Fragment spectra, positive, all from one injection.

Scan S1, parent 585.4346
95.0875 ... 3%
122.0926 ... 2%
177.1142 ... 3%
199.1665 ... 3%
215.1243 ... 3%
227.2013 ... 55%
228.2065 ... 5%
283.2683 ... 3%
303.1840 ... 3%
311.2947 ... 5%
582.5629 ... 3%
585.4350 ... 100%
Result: Tentative composition C31H62NaO8+. Observed at 513 s.
Fragment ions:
- 585.4350 = precursor
- 311.2947 = C20H39O2+
- 227.2013 = C14H27O2+
- 215.1243 = C9H20NaO4+

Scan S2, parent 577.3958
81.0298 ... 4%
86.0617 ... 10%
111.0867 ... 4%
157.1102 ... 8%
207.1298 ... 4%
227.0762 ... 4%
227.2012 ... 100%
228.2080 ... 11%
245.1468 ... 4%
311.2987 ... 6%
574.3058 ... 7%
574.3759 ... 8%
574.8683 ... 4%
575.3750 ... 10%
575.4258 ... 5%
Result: Tentative composition C30H57O10+. Observed at 514 s.
Possible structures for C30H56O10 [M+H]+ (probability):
- CCCCCCCCCCCC(O)CC(=O)OC(CCCCCCC)CC(=O)OC1OC(CO)C(O)C(O)C1O: 14%
- CCCCCCCCCCCC(CC(=O)OC(CCCCCCC)CC(=O)O)OC1OC(CO)C(O)C(O)C1O: 13%
- C=C(C)C(=O)OCCOCCOCCOCCOCCOCCOCCOC(=O)CCCCCCCCCCC: 9%
- CCCCCCCCCCCC(CC(=O)OC(=O)CC(O)CCCCCCC)OC1OC(CO)C(O)C(O)C1O: 9%
- other: 55%
Fragment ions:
- 227.2012 = C14H27O2+
- 227.0762 = C7H15O8+

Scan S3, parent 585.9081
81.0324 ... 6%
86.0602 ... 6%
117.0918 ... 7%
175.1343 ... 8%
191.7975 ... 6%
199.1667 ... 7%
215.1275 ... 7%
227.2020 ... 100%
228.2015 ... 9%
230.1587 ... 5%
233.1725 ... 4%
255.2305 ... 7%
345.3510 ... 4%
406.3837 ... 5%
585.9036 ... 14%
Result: Fragments with one fitting formula: 117.0918 C6H13O2+, 86.0602 C4H8NO+. Observed at 515 s.

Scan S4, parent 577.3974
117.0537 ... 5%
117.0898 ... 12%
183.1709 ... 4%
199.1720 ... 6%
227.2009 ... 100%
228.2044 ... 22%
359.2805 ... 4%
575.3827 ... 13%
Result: Tentative composition C30H57O10+. This scan alone may not settle the call. Observed at 515 s.
Possible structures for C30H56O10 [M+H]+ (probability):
- CCCCCCCCCCCC(O)CC(=O)OC(CCCCCCC)CC(=O)OC1OC(CO)C(O)C(O)C1O: 8%
- C=C(C)C(=O)OCCOCCOCCOCCOCCOCCOCCOC(=O)CCCCCCCCCCC: 6%
- CCCCCCCCCCCC(CC(=O)OC(=O)CC(O)CCCCCCC)OC1OC(CO)C(O)C(O)C1O: 4%
- other: 82%
Fragment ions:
- 359.2805 = C20H39O5+
- 227.2009 = C14H27O2+
- 117.0898 = C6H13O2+
- 117.0537 = C5H9O3+

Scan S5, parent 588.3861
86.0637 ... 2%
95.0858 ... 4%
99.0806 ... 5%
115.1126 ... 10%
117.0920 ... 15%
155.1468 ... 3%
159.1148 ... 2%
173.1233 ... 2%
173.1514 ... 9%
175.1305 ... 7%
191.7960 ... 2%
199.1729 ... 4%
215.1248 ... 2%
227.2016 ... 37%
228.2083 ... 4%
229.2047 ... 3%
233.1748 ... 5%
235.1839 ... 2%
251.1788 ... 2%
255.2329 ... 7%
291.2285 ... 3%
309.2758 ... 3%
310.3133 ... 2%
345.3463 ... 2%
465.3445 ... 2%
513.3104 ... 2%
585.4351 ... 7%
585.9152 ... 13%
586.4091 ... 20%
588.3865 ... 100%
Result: Fragments with one fitting formula: 99.0806 C6H11O+, 95.0858 C7H11+. Observed at 515 s.

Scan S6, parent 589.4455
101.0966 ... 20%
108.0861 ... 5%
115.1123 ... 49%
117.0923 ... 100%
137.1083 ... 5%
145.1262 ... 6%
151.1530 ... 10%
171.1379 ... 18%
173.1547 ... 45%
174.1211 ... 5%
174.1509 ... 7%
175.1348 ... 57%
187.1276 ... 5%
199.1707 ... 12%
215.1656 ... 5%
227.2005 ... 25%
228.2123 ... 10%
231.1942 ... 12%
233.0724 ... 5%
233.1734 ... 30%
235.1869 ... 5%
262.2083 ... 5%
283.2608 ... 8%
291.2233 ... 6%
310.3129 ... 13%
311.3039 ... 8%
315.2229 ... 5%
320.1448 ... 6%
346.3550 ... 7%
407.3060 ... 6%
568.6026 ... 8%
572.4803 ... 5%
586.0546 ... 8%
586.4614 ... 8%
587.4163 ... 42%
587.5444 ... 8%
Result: Tentative composition C36H61O6+. This scan alone may not settle the call. Observed at 517 s.

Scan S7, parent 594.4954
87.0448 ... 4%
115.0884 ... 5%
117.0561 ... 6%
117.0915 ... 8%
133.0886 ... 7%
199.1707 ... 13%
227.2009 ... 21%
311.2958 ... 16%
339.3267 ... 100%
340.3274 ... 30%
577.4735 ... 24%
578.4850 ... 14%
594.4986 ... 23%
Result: Tentative composition C32H68NO8+. Another ion of the same compound would help confirm this. Observed at 520 s.

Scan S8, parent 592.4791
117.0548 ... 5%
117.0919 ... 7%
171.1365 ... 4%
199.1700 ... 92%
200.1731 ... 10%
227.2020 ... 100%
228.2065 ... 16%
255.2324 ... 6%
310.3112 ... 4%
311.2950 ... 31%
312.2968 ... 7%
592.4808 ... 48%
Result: Tentative composition C32H66NO8+. Another ion of the same compound would help confirm this. Observed at 522 s.
Fragment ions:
- 592.4808 = precursor
- 311.2950 = C20H39O2+
- 310.3112 = C20H40NO+
- 255.2324 = C16H31O2+
- 199.1700 = C12H23O2+
- 171.1365 = C10H19O2+
- 117.0548 = C5H9O3+

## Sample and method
Organism or sample type: Homo sapiens
Instrument: maXis
Study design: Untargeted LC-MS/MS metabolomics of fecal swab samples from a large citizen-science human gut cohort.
Sample metadata: extract: 90% ethanol, resuspended in 50% methanol; clinical group: unhealthy (not otherwise specified); material: feces
Data set: AmericanGut3K dataset
